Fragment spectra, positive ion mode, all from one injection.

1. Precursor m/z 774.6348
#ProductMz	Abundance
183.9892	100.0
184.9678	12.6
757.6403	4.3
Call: Ion formula probably C44H89NO7P+. This scan alone may not settle the call. Retention 22.9 min.

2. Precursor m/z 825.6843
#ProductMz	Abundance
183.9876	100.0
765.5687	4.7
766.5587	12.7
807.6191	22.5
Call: Ion formula probably C48H94N2O6P+. This scan alone may not settle the call. Retention 22.8 min.

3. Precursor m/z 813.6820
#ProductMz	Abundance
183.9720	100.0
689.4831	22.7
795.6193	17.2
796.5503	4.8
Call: Ion formula probably C47H94N2O6P+. This scan alone may not settle the call. Some main peaks are unassigned, so the spectrum may be mixed. Retention 22.9 min.

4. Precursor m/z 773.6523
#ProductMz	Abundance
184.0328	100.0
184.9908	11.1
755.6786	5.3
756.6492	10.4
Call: Ion formula probably C44H90N2O6P+. This scan alone may not settle the call. Retention 22.8 min.

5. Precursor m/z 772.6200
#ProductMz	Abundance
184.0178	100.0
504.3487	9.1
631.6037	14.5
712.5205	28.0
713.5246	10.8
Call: Ion formula probably C44H87NO7P+. This scan alone may not settle the call. Some main peaks are unassigned, so the spectrum may be mixed. Retention 22.7 min.

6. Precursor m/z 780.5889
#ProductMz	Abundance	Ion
389.2615	41.9
392.2337	100.0	C22H35NO3P+
762.4842	11.7
Call: Ion formula probably C45H83NO7P+. Class: Glycerophospholipids. This scan alone may not settle the call. (p = 0.89). Retention 22.7 min.

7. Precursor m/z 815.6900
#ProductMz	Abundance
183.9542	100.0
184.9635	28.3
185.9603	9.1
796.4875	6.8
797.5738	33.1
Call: Ion formula probably C47H94N2O6P+. The selected precursor is its M+2 isotope peak. Retention 23.0 min.

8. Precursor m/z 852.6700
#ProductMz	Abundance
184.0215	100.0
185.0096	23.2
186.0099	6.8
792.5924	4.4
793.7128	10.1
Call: Ion formula probably C50H93NO7P+. The selected precursor is its M+2 isotope peak. Retention 22.9 min.

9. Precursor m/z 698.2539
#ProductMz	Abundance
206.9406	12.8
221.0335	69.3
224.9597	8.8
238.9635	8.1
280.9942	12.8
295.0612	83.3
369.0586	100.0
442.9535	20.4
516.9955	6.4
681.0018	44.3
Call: Likely siloxane background ion. This scan alone may not settle the call. (p = 0.93). Retention 23.0 min.

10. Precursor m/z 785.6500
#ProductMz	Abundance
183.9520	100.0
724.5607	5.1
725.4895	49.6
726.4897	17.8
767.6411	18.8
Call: Ion formula probably C45H90N2O6P+. Some main peaks are unassigned, so the spectrum may be mixed. Retention 22.6 min.

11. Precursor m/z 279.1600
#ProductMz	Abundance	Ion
149.0233	100.0	C8H5O3+
Call: Likely formula C16H22O4 ([M+H]+, ion C16H23O4+). Class: Benzene and substituted derivatives. This scan alone may not settle the call. (p = 0.82). Retention 22.7 min.
Candidates for C16H22O4 [M+H]+, with the chance of each: 0.24 Dibutyl phthalate, CCCCOC(=O)c1ccccc1C(=O)OCCCC; 0.06 Diisobutyl phthalate, CC(C)COC(=O)c1ccccc1C(=O)OCC(C)C; 0.05 Octyl hydrogen phthalate, CCCCCCCCOC(=O)c1ccccc1C(=O)O; 0.65 something else

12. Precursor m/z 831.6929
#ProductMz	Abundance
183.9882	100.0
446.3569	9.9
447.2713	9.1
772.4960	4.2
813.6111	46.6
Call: Ion formula probably C47H96N2O7P+. This scan alone may not settle the call. Retention 22.7 min.

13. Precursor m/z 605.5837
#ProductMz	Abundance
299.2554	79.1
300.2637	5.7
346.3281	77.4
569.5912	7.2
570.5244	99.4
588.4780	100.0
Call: Likely inorganic or metal-containing ion. This scan alone may not settle the call. (p = 0.78). Retention 22.6 min.

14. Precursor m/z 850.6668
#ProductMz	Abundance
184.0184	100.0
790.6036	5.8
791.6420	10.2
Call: Ion formula probably C50H93NO7P+. This scan alone may not settle the call. Some main peaks are unassigned, so the spectrum may be mixed. Retention 23.0 min.

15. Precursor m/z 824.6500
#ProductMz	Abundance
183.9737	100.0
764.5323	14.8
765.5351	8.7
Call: Composition C48H91NO7P+; not identified further. This scan alone may not settle the call. Some main peaks are unassigned, so the spectrum may be mixed. Retention 22.9 min.

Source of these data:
Sample origin: Homo sapiens
Acquired on: LTQ Velos ETD
Run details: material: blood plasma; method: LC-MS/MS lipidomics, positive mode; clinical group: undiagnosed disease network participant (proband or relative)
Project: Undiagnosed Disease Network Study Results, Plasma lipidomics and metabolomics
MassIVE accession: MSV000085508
